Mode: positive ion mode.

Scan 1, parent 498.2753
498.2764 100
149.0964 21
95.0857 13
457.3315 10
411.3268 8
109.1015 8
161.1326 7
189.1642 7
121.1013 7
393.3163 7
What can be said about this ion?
Likely formula C26H41N3O3S ([M+Na]+, ion C26H41N3NaO3S+). This ion alone may not settle the call. (p = 0.81). RT = 306 s.
Peaks:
- m/z 95.0857 C7H11+
- m/z 109.1015 C8H13+
- m/z 121.1013 C9H13+
- m/z 149.0964 C10H13O+
- m/z 161.1326 C12H17+
- m/z 189.1642 C14H21+
- m/z 393.3163 C26H39N3+•
- m/z 411.3268 C26H41N3O+•
- m/z 498.2764 C26H41N3NaO3S+ precursor

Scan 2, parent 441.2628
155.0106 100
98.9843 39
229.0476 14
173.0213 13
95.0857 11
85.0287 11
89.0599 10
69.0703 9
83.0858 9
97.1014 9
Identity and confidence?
Tentatively the lipid LPG O-14:1 (C20H41O8P, [M+H]+). (p = 0.61). RT = 307 s.
Peaks:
- m/z 69.0703 C5H9+
- m/z 83.0858 C6H11+
- m/z 85.0287 C4H5O2+
- m/z 89.0599 C4H9O2+
- m/z 95.0857 C7H11+
- m/z 97.1014 C7H13+
- m/z 98.9843 H4O4P+
- m/z 155.0106 C3H8O5P+
- m/z 173.0213 C3H10O6P+
- m/z 229.0476 C6H14O7P+

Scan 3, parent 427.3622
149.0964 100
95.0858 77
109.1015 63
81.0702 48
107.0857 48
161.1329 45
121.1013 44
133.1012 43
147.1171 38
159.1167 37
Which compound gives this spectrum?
Tentative formulas, best first: C23H47N4O3+ (100% of fragment height). The first would be C23H46N4O3 as [M+H]+. If C23H47N4O3+: fragment formulas: 161.1329 C12H17+, 159.1167 C12H15+, 149.0964 C10H13O+, 147.1171 C11H15+, 133.1012 C10H13+, 121.1013 C9H13+, 109.1015 C8H13+, 107.0857 C8H11+, 95.0858 C7H11+, 81.0702 C6H9+. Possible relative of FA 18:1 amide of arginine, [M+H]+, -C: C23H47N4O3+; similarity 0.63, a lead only. RT = 307 s

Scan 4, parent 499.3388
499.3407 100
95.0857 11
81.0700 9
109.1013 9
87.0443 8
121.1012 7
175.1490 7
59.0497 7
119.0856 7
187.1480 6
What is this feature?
Small ions: 121.1012 C9H13+, 119.0856 C9H11+, 109.1013 C8H13+, 95.0857 C7H11+, 87.0443 C4H7O2+, 81.0700 C6H9+, 59.0497 C3H7O+. Tentative formulas, best first: C26H47N2O7+ (96% of fragment height). RT = 303 s

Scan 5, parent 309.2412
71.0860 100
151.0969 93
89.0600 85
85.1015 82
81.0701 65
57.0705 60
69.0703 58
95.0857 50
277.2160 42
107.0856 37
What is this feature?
The ion is C19H33O3+. A better scan would help confirm this. (p = 0.93). RT = 305 s.
Peaks:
- m/z 57.0705 C4H9+
- m/z 69.0703 C5H9+
- m/z 71.0860 C5H11+
- m/z 81.0701 C6H9+
- m/z 85.1015 C6H13+
- m/z 95.0857 C7H11+
- m/z 107.0856 C8H11+
- m/z 277.2160 C18H29O2+ (CH4O lost)

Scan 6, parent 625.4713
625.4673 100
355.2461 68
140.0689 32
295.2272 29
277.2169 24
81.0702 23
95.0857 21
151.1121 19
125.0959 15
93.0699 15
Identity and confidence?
The ion is C36H65O8+. A better scan would help confirm this. (p = 0.90). RT = 308 s.
Peaks:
- m/z 81.0702 C6H9+
- m/z 93.0699 C7H9+
- m/z 95.0857 C7H11+
- m/z 125.0959 C8H13O+
- m/z 151.1121 C10H15O+
- m/z 277.2169 C18H29O2+
- m/z 295.2272 C18H31O3+
- m/z 355.2461 C20H35O5+
- m/z 625.4673 C36H65O8+ precursor

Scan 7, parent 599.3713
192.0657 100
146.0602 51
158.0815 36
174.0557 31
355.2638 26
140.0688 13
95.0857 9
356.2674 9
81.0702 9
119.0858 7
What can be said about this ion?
Best ion formula, uncertain: C34H51N2O7+. (p = 0.56). RT = 303 s.
Peaks:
- m/z 81.0702 C6H9+
- m/z 95.0857 C7H11+
- m/z 119.0858 C9H11+
- m/z 146.0602 C9H8NO+
- m/z 158.0815 C7H12NO3+
- m/z 174.0557 C10H8NO2+
- m/z 192.0657 C10H10NO3+
- m/z 355.2638 C24H35O2+
Structure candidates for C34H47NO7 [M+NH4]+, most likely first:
- CC(CCC(=O)O)C1CCC2C3C(O)CC4CC(OC(=O)CC5C(=O)Nc6ccccc65)CCC4(C)C3CC(O)C12C (in silico), p=0.17
- something else, p=0.83

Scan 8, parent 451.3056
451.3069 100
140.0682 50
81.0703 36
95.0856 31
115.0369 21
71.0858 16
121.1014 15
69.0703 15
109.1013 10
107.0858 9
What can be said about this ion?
Small ions: 121.1014 C9H13+, 109.1013 C8H13+, 107.0858 C8H11+, 95.0856 C7H11+, 81.0703 C6H9+, 71.0858 C5H11+, 69.0703 C5H9+. RT = 309 s

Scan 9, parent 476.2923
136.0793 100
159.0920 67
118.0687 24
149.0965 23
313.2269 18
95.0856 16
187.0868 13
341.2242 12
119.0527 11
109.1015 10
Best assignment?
Likely formula C26H41N3O3S ([M+H]+, ion C26H42N3O3S+). Class: Carboxylic acids and derivatives. (p = 0.87). RT = 307 s.
Peaks:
- m/z 95.0856 C7H11+
- m/z 109.1015 C8H13+
- m/z 118.0687 C5H12NS+
- m/z 119.0527 C5H11OS+
- m/z 136.0793 C5H14NOS+
- m/z 149.0965 C10H13O+
- m/z 159.0920 C10H11N2+
- m/z 187.0868 C11H11N2O+
- m/z 313.2269 C20H29N2O+ (C6H13NO2S lost)
Structure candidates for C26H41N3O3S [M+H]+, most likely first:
- CCCCCCCCCC(=O)NC(Cc1c[nH]c2ccccc12)C(=O)NC(CO)CCSC (in silico), p=0.18
- something else, p=0.82

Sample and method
Organism: Mus musculus
Acquired on: Q Exactive
Sample: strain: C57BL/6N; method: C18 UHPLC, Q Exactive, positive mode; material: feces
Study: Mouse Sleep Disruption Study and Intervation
